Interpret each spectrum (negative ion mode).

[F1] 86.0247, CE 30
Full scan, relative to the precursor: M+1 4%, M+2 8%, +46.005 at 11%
41.003;0.21 <C2HO->
41.014;0.25
41.999;0.81 <CNO->
43.019;0.29 <C2H3O->
43.030;0.86
44.014;0.24 <CH2NO->
58.030;0.29 <C2H4NO->
86.025;1.00 <precursor>
Interpretation: Ion formula C3H4NO2-; adduct and structure open. RT = 4.6 min

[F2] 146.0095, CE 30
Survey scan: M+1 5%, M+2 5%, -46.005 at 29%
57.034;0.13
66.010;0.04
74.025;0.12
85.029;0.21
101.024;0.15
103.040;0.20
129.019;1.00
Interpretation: Small ions: 74.025 C2H4NO2-. RT = 4.6 min

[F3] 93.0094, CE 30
44.068;0.02
57.910;0.02
65.014;0.24 <C3HN2->
65.999;0.05 <C3NO->
66.010;0.15
74.991;0.09
75.990;0.02
80.062;0.02
93.010;1.00 <precursor>
Interpretation: Likely formula C4H2N2O ([M-H]-, ion C4HN2O-). The spectrum may be mixed. RT = 4.6 min.
Candidates for C4H2N2O [M-H]-, with the chance of each: 0.11 2-(hydroxymethylidene)propanedinitrile, N#CC(C#N)=CO; 0.07 2-cyanoacetyl cyanide, N#CCC(=O)C#N (in silico); 0.04 O=c1c2nc[nH]c12 (in silico); 0.78 not listed

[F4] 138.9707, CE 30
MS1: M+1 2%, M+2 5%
79.957;0.14
94.981;1.00 <CH3O3S->
111.937;0.11
138.971;0.47 <precursor>
Interpretation: [M-H]- of C2H4O5S, probably Sulfoacetic acid, O=C(O)CS(=O)(=O)O. Likely class: Organic sulfonic acids and derivatives. RT = 4.6 min.
Candidates for C2H4O5S [M-H]-, with the chance of each: 0.79 Sulfoacetic acid, O=C(O)CS(=O)(=O)O; 0.21 not listed

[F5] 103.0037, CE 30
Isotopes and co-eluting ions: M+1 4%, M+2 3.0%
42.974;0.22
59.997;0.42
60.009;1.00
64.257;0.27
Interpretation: Best ion formula, uncertain: C3H3O4-. Some main peaks are unassigned, so the spectrum may be mixed. RT = 4.6 min

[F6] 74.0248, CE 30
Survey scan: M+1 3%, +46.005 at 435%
41.999;0.03 <CNO->
44.998;0.08 <CHO2->
57.993;0.12 <CNO2->
58.006;0.03
59.967;0.01
74.025;1.00 <precursor>
Interpretation: Likely formula C2H5NO2 ([M-H]-, ion C2H4NO2-). Likely class: Carboxylic acids and derivatives. RT = 4.7 min.
Candidates for C2H5NO2 [M-H]-, with the chance of each: 0.42 Acetohydroxamic acid, CC(=O)NO; 0.05 Glycine, NCC(=O)O; 0.53 not listed

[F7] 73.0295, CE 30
40.287;0.12
44.998;0.65 <CHO2->
46.660;0.14
57.993;0.17
73.029;1.00 <precursor>
Interpretation: Ion formula C3H5O2-; adduct and structure open. This scan alone may not settle the call. The spectrum may be mixed. RT = 4.7 min.
Candidates for C3H6O2 [M-H]-, with the chance of each: 0.22 propionate, CCC(=O)O; 0.78 not listed

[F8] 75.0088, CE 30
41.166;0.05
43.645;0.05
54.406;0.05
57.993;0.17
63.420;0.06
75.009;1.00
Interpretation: Best ion formula, uncertain: C2H3O3-. This ion alone may not settle the call. The spectrum may be mixed. RT = 4.7 min

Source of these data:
Instrument: Thermo Orbitrap Exploris 120
Preparation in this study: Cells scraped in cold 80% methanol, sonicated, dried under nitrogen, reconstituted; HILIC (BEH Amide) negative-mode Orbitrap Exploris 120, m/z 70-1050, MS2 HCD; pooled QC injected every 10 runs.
Run type: pooled QC
Sample metadata: material: Tumor cells; chromatography: HILIC; ACQUITY UPLC BEH Amide (150 x 2.1 mm, 1.7 μm)
Title: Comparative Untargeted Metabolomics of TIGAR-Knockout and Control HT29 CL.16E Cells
